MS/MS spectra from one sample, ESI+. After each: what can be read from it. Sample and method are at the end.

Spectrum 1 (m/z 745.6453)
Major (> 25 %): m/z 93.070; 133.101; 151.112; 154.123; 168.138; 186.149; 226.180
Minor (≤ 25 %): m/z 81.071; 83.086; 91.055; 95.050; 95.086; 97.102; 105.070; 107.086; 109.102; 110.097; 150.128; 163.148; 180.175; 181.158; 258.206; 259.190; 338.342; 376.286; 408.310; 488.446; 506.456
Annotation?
Tentative composition C46H85N2O5+. tR 931 s.
Fragment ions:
  81.071: C6H9+
  91.055: C7H7+
  93.070: C7H9+
  95.050: C6H7O+
  95.086: C7H11+
  105.070: C8H9+
  109.102: C8H13+
  110.097: C7H12N+
  133.101: C10H13+
  150.128: C10H16N+
  151.112: C10H15O+
  154.123: C9H16NO+
  163.148: C12H19+
  168.138: C10H18NO+
  180.175: C12H22N+
  186.149: C10H20NO2+
  226.180: C13H24NO2+
  258.206: C14H28NO3+
  338.342: C22H44NO+

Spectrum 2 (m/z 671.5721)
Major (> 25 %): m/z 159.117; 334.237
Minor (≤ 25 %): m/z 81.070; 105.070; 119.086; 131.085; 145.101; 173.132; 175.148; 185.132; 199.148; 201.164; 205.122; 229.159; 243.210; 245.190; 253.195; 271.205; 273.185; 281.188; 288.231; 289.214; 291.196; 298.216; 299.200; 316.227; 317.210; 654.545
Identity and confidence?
Tentative composition C42H75N2O4+. tR 933 s.

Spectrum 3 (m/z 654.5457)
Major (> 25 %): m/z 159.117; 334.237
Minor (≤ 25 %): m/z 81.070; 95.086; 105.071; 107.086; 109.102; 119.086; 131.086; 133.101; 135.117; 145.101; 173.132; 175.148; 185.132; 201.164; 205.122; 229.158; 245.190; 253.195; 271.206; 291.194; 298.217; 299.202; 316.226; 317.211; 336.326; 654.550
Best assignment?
Tentative composition C42H72NO4+. tR 933 s.

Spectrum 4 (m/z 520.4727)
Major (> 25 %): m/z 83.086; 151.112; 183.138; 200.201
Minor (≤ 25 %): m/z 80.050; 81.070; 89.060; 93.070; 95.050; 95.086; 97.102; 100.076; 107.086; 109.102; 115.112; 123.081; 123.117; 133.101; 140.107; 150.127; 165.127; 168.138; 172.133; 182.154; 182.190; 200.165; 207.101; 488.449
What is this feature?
Tentative composition C33H62NO3+. tR 934 s.
Fragment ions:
  81.070: C6H9+
  83.086: C6H11+
  93.070: C7H9+
  95.086: C7H11+
  97.102: C7H13+
  100.076: C5H10NO+
  107.086: C8H11+
  109.102: C8H13+
  115.112: C7H15O+
  123.081: C8H11O+
  123.117: C9H15+
  133.101: C10H13+
  140.107: C8H14NO+
  150.127: C10H16N+
  151.112: C10H15O+
  165.127: C11H17O+
  168.138: C10H18NO+
  172.133: C9H18NO2+
  182.154: C11H20NO+
  182.190: C12H24N+
  183.138: C11H19O2+
  200.165: C11H22NO2+
  200.201: C12H26NO+
  207.101: C12H15O3+
  488.449: C32H58NO2+

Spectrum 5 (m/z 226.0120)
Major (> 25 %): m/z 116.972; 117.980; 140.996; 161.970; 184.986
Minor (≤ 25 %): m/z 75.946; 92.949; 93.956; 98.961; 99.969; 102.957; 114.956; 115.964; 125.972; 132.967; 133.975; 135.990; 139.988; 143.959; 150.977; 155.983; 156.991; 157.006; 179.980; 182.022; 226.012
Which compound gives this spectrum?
Likely inorganic or metal-containing ion. tR 935 s.

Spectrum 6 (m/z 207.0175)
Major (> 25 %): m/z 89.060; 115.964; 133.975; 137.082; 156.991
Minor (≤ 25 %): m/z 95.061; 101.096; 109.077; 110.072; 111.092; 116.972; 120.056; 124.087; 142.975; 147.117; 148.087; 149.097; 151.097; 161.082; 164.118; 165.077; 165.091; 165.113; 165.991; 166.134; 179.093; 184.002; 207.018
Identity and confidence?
Low-mass fragments fit 95.061 C5H7N2+. tR 938 s.

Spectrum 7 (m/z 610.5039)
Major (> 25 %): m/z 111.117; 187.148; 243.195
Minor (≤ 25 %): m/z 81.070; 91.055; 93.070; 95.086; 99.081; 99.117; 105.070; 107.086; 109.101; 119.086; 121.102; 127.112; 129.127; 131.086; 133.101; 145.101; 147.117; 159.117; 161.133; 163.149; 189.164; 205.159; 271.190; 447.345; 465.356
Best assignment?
Tentative composition C36H68NO6+. tR 939 s.
Fragment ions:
  81.070: C6H9+
  91.055: C7H7+
  93.070: C7H9+
  95.086: C7H11+
  99.081: C6H11O+
  99.117: C7H15+
  105.070: C8H9+
  107.086: C8H11+
  109.101: C8H13+
  111.117: C8H15+
  119.086: C9H11+
  121.102: C9H13+
  127.112: C8H15O+
  129.127: C8H17O+
  131.086: C10H11+
  133.101: C10H13+
  145.101: C11H13+
  147.117: C11H15+
  159.117: C12H15+
  161.133: C12H17+
  163.149: C12H19+
  187.148: C14H19+
  189.164: C14H21+
  205.159: C14H21O+
  243.195: C14H27O3+
  271.190: C15H27O4+

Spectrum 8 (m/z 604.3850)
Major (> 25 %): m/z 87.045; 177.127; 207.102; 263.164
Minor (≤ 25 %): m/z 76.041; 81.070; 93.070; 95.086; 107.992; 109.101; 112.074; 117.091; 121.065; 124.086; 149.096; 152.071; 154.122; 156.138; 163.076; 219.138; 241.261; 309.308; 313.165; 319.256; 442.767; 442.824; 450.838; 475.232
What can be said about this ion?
[M+NH4]+ of C34H50O8, probably Cc1cc(CCC(=O)OCCOCCOCCOC(=O)CCc2cc(C)c(O)c(C(C)(C)C)c2)cc(C(C)(C)C)c1O. Likely class: Benzene and substituted derivatives. tR 939 s.
Ranked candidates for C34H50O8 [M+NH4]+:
  Cc1cc(CCC(=O)OCCOCCOCCOC(=O)CCc2cc(C)c(O)c(C(C)(C)C)c2)cc(C(C)(C)C)c1O 0.84
  none of these 0.16
Fragment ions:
  87.045: C4H7O2+
  121.065: C8H9O+
  163.076: C10H11O2+
  177.127: C12H17O+ (piece *Cc1cc(C)c(O)c(C(C)(C)C)c1)
  207.102: C12H15O3+
  219.138: C14H19O2+ (piece *C(=O)CCc1cc(C)c(O)c(C(C)(C)C)c1)
  263.164: C16H23O3+ (piece *CCOC(=O)CCc1cc(C)c(O)c(C(C)(C)C)c1)
  475.232: C26H35O8+

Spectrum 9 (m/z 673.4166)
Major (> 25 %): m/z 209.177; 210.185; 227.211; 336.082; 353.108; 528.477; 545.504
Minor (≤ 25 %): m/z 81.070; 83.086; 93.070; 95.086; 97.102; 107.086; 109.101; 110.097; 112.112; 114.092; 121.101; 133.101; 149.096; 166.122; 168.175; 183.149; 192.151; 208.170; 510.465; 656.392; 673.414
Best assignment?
Tentative composition C36H57N4O8+. tR 942 s.
Fragment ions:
  81.070: C6H9+
  83.086: C6H11+
  93.070: C7H9+
  95.086: C7H11+
  97.102: C7H13+
  107.086: C8H11+
  109.101: C8H13+
  110.097: C7H12N+
  112.112: C7H14N+
  114.092: C6H12NO+
  121.101: C9H13+
  166.122: C10H16NO+
  168.175: C11H22N+
  183.149: C10H19N2O+
  192.151: C11H18N3+
  208.170: C13H22NO+
  210.185: C13H24NO+
  227.211: C13H27N2O+
  656.392: C36H54N3O8+
  673.414: precursor

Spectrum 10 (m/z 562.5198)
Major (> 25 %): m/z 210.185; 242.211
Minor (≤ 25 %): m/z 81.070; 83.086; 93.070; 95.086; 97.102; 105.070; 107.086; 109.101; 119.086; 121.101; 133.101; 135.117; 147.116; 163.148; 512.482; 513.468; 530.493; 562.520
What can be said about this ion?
Tentative composition C36H68NO3+. tR 945 s.
Fragment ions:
  81.070: C6H9+
  95.086: C7H11+
  109.101: C8H13+
  210.185: C13H24NO+
  242.211: C14H28NO2+
  530.493: C35H64NO2+
  562.520: precursor

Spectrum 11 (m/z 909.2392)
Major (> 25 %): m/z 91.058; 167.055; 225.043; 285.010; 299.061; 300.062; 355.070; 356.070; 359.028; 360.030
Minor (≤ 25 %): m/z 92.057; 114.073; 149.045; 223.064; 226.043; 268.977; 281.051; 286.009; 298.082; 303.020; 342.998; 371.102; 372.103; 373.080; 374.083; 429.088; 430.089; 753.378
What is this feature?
Likely siloxane background ion. tR 946 s.

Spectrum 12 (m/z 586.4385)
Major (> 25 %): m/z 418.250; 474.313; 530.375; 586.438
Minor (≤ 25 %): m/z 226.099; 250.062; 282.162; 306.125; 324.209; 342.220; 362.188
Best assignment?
Ion C36H61NO3P+, likely [M+H]+ of C36H60NO3P; structure open. tR 947 s.

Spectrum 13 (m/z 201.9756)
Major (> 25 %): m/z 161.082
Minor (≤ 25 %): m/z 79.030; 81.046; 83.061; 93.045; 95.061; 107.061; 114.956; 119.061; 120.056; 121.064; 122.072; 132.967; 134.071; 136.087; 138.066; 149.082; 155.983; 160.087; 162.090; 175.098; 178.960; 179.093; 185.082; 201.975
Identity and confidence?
Unassigned. tR 947 s.

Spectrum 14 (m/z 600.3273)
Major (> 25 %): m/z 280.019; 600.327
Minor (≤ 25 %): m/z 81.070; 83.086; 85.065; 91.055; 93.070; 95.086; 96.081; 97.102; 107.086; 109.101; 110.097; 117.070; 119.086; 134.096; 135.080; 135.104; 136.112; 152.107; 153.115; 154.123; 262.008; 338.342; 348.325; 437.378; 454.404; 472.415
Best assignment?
Low-mass fragments fit 154.123 C9H16NO+, 152.107 C9H14NO+, 135.080 C9H11O+, 134.096 C9H12N+, 117.070 C9H9+, 93.070 C7H9+. tR 949 s.

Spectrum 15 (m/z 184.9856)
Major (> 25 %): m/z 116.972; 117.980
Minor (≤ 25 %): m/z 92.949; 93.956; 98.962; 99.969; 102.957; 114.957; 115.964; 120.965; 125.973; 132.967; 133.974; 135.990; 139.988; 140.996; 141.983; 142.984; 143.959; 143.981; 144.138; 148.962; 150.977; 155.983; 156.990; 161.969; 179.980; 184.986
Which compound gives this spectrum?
Likely inorganic or metal-containing ion. tR 951 s.

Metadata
Study organism: Microbiota
MS platform: Q Exactive
This injection: method: Q Exactive; material: coral reef dissolved organic matter
Study: 190325 TX CU18 MCSMAC MeOH H20 FA
